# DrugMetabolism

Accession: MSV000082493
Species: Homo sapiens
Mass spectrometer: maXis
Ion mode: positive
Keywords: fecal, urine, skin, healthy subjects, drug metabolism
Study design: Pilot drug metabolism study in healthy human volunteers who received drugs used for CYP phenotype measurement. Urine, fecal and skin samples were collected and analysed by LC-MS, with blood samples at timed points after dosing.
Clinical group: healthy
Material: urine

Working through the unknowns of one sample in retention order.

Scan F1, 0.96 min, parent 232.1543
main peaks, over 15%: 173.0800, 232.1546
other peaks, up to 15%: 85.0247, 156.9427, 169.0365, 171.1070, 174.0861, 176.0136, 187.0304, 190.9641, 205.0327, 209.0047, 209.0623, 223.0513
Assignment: The ion is C11H22NO4+.

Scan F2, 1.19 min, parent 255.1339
main peaks, over 15%: 148.1105 [C10H14N+ (C2H5NO4 lost)], 175.1223 [C11H15N2+ (CH4O4 lost)], 237.1194
other peaks, up to 15%: 84.0739, 98.9817, 120.0396, 163.1242, 176.1001, 176.1276, 177.1043, 192.1051, 194.0776, 214.9688, 218.1954
Assignment: [M+H]+ of C12H18N2O4; best candidate, uncertain: pyrraline, NC(CCCCn1c(C=O)ccc1CO)C(=O)O. Likely class: Carboxylic acids and derivatives. A better scan would help confirm this. (p = 0.62).
Structure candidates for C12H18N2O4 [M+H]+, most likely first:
- pyrraline, NC(CCCCn1c(C=O)ccc1CO)C(=O)O: 0.62
- other: 0.38

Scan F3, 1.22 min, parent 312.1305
main peaks, over 15%: 149.0589 [C9H9O2+ (C3H9N5O3 lost)], 180.0849 [C6H14NO5+ (C6H4N4 lost)]
other peaks, up to 15%: 105.0256, 117.0913 [C6H13O2+ (C6H5N5O3 lost)], 137.0815, 149.0404, 163.0588, 180.0427, 181.0934 [C4H13N4O4+ (C8H5NO lost)], 198.1008, 200.8563, 251.9247, 279.2294, 312.1313 [C12H18N5O5+ (precursor)]
Assignment: [M+H]+ of C12H17N5O5; a weak lead is N2,N2-Dimethylguanosine, CN(C)c1nc2c(ncn2C2OC(CO)C(O)C2O)c(=O)[nH]1 or something close to it. (p = 0.53).
Structure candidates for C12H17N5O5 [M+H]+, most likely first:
- N2,N2-Dimethylguanosine, CN(C)c1nc2c(ncn2C2OC(CO)C(O)C2O)c(=O)[nH]1: 0.46
- other: 0.54

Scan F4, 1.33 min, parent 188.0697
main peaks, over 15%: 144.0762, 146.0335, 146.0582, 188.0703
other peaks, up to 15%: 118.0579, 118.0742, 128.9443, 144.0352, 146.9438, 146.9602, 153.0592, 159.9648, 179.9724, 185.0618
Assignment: The ion is C11H10NO2+. A better scan would help confirm this.

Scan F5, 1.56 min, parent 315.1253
main peaks, over 15%: 149.0586 [C9H9O2+ (*CCOC(=O)c1ccccc1)]
other peaks, up to 15%: 91.0707, 105.0283, 136.9577, 150.0591, 151.0688, 154.9302, 218.8540, 232.0193, 234.8978, 255.0613 [C15H11O4+ (C3H8O lost)], 256.9803, 264.9349, 269.1596
Assignment: [M+H]+ of C18H18O5, probably Diethylene glycol dibenzoate, O=C(OCCOCCOC(=O)c1ccccc1)c1ccccc1. A better scan would help confirm this. (p = 0.80).
Structure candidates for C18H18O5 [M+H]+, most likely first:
- Diethylene glycol dibenzoate, O=C(OCCOCCOC(=O)c1ccccc1)c1ccccc1: 0.80
- other: 0.20

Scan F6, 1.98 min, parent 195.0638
main peaks, over 15%: 125.0584 [C7H9O2+ (C3H2O2 lost)], 153.0531 [C8H9O3+ (C2H2O lost)], 195.0653 [C10H11O4+ (precursor)]
other peaks, up to 15%: 89.0583, 110.9574, 135.0155, 135.0434 [C8H7O2+ (C2H4O2 lost)], 136.9259, 154.0550, 154.9672, 156.9434, 170.9804, 172.9800, 177.0268
Assignment: [M+H]+ of C10H10O4; a weak lead is Vanillin acetate, COc1cc(C=O)ccc1OC(C)=O or something close to it. (p = 0.55).
Structure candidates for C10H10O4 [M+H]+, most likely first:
- Vanillin acetate, COc1cc(C=O)ccc1OC(C)=O: 0.30
- (5-formyl-2-methoxyphenyl) acetate, COc1ccc(C=O)cc1OC(C)=O: 0.09
- other: 0.61

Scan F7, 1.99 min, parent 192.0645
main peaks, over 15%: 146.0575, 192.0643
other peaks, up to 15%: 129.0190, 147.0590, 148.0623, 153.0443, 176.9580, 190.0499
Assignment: The ion is C10H10NO3+. A better scan would help confirm this.

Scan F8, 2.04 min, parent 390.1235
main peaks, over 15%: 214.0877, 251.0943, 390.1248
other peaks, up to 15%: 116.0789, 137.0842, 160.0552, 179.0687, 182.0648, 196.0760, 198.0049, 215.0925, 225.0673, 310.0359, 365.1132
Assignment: No confident formula. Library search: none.

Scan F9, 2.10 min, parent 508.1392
main peaks, over 15%: 151.0961 [C6H15O4+], 168.1000 [C9H14NO2+], 198.0581, 508.1452
other peaks, up to 15%: 121.0794 [C4H13N2S+], 136.0759 [C8H10NO+], 150.0824, 152.1017, 164.9768, 180.0436, 199.0587, 311.0877, 341.9299, 391.0235 [C16H11N2O8S+ (C6H15NO lost)]
Assignment: Ion formula probably C22H26N3O9S+. (p = 0.54).
Structure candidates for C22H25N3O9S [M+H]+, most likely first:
- COc1c(C)cnc(CS(=O)c2nc3ccc(OC4OC(C(=O)O)C(O)C(O)C4O)cc3[nH]2)c1C (in silico): 0.14
- other: 0.86

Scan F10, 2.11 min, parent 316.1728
main peaks, over 15%: 149.0589 [C9H9O2+ (C6H17NO4 lost)], 150.0625
other peaks, up to 15%: 85.0283 [C4H5O2+], 105.0129, 105.0279, 196.9576, 216.1183, 239.0666, 252.9216, 257.0026, 269.9309, 270.9006, 276.9635, 284.9928
Assignment: [M+NH4]+ of C15H22O6; best candidate, uncertain: 2-[2-[2-(2-hydroxyethoxy)ethoxy]ethoxy]ethyl benzoate, O=C(OCCOCCOCCOCCO)c1ccccc1. A better scan would help confirm this. (p = 0.63).
Structure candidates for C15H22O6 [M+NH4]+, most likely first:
- 2-[2-[2-(2-hydroxyethoxy)ethoxy]ethoxy]ethyl benzoate, O=C(OCCOCCOCCOCCO)c1ccccc1: 0.63
- other: 0.37

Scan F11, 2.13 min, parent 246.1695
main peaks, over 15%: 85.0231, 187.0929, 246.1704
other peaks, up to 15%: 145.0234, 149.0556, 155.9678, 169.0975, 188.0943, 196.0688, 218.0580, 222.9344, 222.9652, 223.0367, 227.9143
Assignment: Ion formula probably C12H24NO4+.

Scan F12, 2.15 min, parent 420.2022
main peaks, over 15%: 420.2026 [C22H30NO7+ (precursor)]
other peaks, up to 15%: 157.0627 [C11H9O+], 199.1089 [C14H15O+], 200.1139, 201.1243, 211.0459, 244.1684 [C16H22NO+ (C6H8O6 lost)], 244.9018, 245.1260, 245.1734, 276.9129, 305.0301, 353.0652, 376.9935
Assignment: [M+H]+ of C22H29NO7; a weak lead is O=C(O)C1OC(Oc2ccc3c(c2)C24CCCCC2C(C3)NCC4)C(O)C(O)C1O or something close to it. Likely class: Morphinans. (p = 0.62).
Structure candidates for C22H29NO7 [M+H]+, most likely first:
- O=C(O)C1OC(Oc2ccc3c(c2)C24CCCCC2C(C3)NCC4)C(O)C(O)C1O: 0.62
- O=C(O)C1OC(Oc2ccc3c(c2)C24CCNC(CC2)CC4CC3)C(O)C(O)C1O: 0.04
- other: 0.34

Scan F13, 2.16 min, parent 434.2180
main peaks, over 15%: 258.1854 [C17H24NO+ (C6H8O6 lost)], 434.2183 [C23H32NO7+ (precursor)]
other peaks, up to 15%: 199.1101 [C14H15O+], 201.1257 [C14H17O+], 259.1885
Assignment: [M+H]+ of C23H31NO7; a weak lead is dextrorphan O-glucuronide, CN1CCC23CCCCC2C1Cc1ccc(OC2OC(C(=O)O)C(O)C(O)C2O)cc13 or something close to it. Likely class: Morphinans. (p = 0.68).
Structure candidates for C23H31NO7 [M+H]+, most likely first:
- dextrorphan O-glucuronide, CN1CCC23CCCCC2C1Cc1ccc(OC2OC(C(=O)O)C(O)C(O)C2O)cc13: 0.68
- C[N+]1(C2OC(C(=O)[O-])C(O)C(O)C2O)CCC23CCCCC2C1Cc1ccc(O)cc13 (in silico): 0.03
- other: 0.29

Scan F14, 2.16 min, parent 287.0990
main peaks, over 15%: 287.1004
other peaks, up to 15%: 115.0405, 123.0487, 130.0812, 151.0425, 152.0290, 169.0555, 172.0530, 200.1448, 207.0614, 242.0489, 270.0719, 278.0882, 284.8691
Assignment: The ion is C13H16N2NaO4+. A better scan would help confirm this.

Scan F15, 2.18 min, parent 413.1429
main peaks, over 15%: 136.0580, 162.0368, 281.0999, 282.1029, 413.1454
other peaks, up to 15%: 119.0186, 130.0414, 154.9797, 162.0578, 219.0103, 226.0683, 236.9695, 307.0396, 328.0646 [C14H10N5O5+ (CH11NO3 lost)]
Assignment: [M+H]+ of C15H20N6O8; probably N6-Threonylcarbamoyladenosine, CC(O)C(NC(=O)Nc1ncnc2c1ncn2C1OC(CO)C(O)C1O)C(=O)O or a near isomer. Likely class: Purine nucleosides. (p = 0.74).
Structure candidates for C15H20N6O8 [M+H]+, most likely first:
- N6-Threonylcarbamoyladenosine, CC(O)C(NC(=O)Nc1ncnc2c1ncn2C1OC(CO)C(O)C1O)C(=O)O: 0.45
- CC(O)C(NC(=O)Nc1ncnc2c1ncn2C1(O)COC(CO)C1O)C(=O)O: 0.10
- CC(O)C(NC(=O)Nc1ncnc2c1ncn2C1(CO)OCC(O)C1O)C(=O)O: 0.05
- CC(O)C(N)C(=O)OC(=O)Nc1ncnc2c1ncn2C1OC(CO)C(O)C1O: 0.03
- other: 0.37

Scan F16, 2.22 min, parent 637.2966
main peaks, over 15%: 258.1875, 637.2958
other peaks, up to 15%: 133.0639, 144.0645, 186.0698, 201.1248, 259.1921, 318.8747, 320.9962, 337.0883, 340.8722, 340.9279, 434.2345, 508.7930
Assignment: The ion is C31H45N2O12+. A better scan would help confirm this.

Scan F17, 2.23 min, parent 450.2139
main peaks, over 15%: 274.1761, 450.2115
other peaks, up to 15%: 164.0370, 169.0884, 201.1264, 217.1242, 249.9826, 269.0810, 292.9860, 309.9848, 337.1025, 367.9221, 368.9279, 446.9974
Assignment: Ion formula probably C23H32NO8+. A better scan would help confirm this.

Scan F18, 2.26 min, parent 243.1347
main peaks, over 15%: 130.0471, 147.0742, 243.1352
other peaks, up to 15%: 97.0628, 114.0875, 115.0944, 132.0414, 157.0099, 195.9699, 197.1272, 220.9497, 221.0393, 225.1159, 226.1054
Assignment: The ion is C11H19N2O4+. Some main peaks are unassigned, so the spectrum may be mixed.

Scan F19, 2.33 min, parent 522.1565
main peaks, over 15%: 346.1231, 348.1011, 522.1541 [C23H28N3O9S+ (precursor)]
other peaks, up to 15%: 181.0537 [C6H13O4S+], 226.0939, 227.0933 [C8H19O5S+], 306.8550, 313.1407, 347.1256, 362.9505, 397.3522, 463.0623, 519.0164, 519.8817
Assignment: C23H28N3O9S+; most likely C23H27N3O9S as [M+H]+. No structure assigned. Likely class: Organooxygen compounds. A better scan would help confirm this. (p = 0.72)

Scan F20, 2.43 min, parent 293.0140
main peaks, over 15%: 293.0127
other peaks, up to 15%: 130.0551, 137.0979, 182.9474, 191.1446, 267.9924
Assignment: The ion is C9H10N4NaO2S2+. This ion alone may not settle the call.

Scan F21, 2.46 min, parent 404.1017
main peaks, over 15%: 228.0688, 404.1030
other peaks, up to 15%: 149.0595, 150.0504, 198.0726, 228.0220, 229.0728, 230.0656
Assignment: Mass differences fit C6H8O6 to 228.0688. No confident formula. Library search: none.

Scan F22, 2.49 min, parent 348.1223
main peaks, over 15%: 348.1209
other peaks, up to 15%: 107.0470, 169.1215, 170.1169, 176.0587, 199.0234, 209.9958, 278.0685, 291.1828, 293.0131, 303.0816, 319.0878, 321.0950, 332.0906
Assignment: Ion formula probably C21H18NO4+. A better scan would help confirm this.

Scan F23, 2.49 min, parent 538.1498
main peaks, over 15%: 166.0867 [C9H12NO2+], 343.1291, 360.1251, 390.0862, 538.1454 [C23H28N3O10S+ (precursor)]
other peaks, up to 15%: 179.0457 [C8H7N2O3+], 196.0370, 214.0618, 306.8616, 336.9981, 343.0489, 344.1244, 391.0697, 481.0577
Assignment: [M+H]+ of C23H27N3O10S; probably COc1ccc2nc(S(=O)Cc3ncc(COC4OC(C(=O)O)C(O)C(O)C4O)c(OC)c3C)[nH]c2c1 or a near isomer. Likely class: Benzimidazoles. (p = 0.74).
Structure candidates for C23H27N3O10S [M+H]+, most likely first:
- COc1ccc2nc(S(=O)Cc3ncc(COC4OC(C(=O)O)C(O)C(O)C4O)c(OC)c3C)[nH]c2c1: 0.45
- other: 0.55

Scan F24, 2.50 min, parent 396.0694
main peaks, over 15%: 182.0621 [C9H12NOS+], 316.1101 [C16H18N3O2S+ (SO3 lost)], 337.1033, 396.0685 [C16H18N3O5S2+ (precursor)]
other peaks, up to 15%: 141.0177 [C6H5O4+], 150.0868 [C4H12N3O3+], 151.1000, 166.0163 [C4H8NO4S+], 167.0279 [C7H7N2OS+], 283.1303, 317.1184, 318.1049 [C15H16N3O5+ (CH2S2 lost)], 334.9621, 338.1153
Assignment: C16H18N3O5S2+; most likely C16H17N3O5S2 as [M+H]+. No structure assigned. (p = 0.78).
Structure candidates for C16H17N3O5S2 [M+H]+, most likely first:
- COc1c(C)cnc(CSc2nc3ccc(OS(=O)(=O)O)cc3[nH]2)c1C (in silico): 0.18
- other: 0.82

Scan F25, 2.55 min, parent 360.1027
main peaks, over 15%: 149.0698 [C8H9N2O+], 358.0829, 360.1017 [C17H18N3O4S+ (precursor)]
other peaks, up to 15%: 150.0534 [C8H8NO2+], 163.0737 [C10H11O2+ (C7H7N3O2S lost)], 164.0806 [C8H10N3O+ (C9H8O3S lost)], 166.0341, 198.0750 [C9H12NO4+ (C8H6N2S lost)], 201.1226, 212.0347, 270.0666, 285.1086, 299.0714, 327.1209
Assignment: The ion is C17H18N3O4S+. Likely class: Benzimidazoles. A better scan would help confirm this. (p = 0.97)

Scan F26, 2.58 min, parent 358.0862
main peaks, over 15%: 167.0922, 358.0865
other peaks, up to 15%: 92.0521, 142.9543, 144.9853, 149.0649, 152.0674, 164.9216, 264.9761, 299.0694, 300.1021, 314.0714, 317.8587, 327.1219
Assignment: Ion formula probably C17H16N3O4S+. A better scan would help confirm this.

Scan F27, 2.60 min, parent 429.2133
main peaks, over 15%: 235.1700 [C15H23O2+ (C6H10O7 lost)], 236.1729
other peaks, up to 15%: 137.0911, 141.0157, 159.0265 [C6H7O5+], 177.1247 [C12H17O+], 189.1662, 217.1583 [C15H21O+], 237.1688 [C11H25O5+ (C10H8O4 lost)], 253.1830, 284.8848, 348.0834, 362.9322, 411.2056
Assignment: Ion formula probably C21H33O9+. A better scan would help confirm this. (p = 0.71)

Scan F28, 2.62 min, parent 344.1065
main peaks, over 15%: 344.1069 [C17H18N3O3S+ (precursor)]
other peaks, up to 15%: 138.0922 [C8H12NO+], 149.0693 [C8H9N2O+ (C9H9NO2S lost)], 161.0695 [C9H9N2O+ (C8H9NO2S lost)], 163.0738 [C10H11O2+ (C7H7N3OS lost)], 165.0276 [C7H5N2O3+ (C10H13NS lost)], 198.0562, 239.1260, 271.1070 [C15H15N2O3+ (C2H3NS lost)], 296.1121, 308.2341, 311.1237, 312.1374, 329.0884
Assignment: [M+H-H2O]+ of C17H19N3O4S; best candidate, uncertain: 5-hydroxyomeprazole, COc1ccc2nc([S+]([O-])Cc3ncc(CO)c(OC)c3C)[nH]c2c1. A better scan would help confirm this. (p = 0.54).
Structure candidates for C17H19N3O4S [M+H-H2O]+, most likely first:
- 5-hydroxyomeprazole, COc1ccc2nc([S+]([O-])Cc3ncc(CO)c(OC)c3C)[nH]c2c1: 0.54
- COc1ccc2nc([S+]([O-])Cc3c(C)c(OC)c(C)c[n+]3[O-])[nH]c2c1: 0.03
- other: 0.43

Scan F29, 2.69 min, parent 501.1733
main peaks, over 15%: 325.1428, 326.1375
other peaks, up to 15%: 124.0380, 193.0751, 321.0739 [C17H14NaO5+ (C7H16O5 lost)], 338.1042, 367.3600, 374.1877, 401.0989, 417.4276, 429.3022, 460.9883, 461.0787, 474.5359
Assignment: Ion formula probably C24H30NaO10+. A better scan would help confirm this. (p = 0.77)
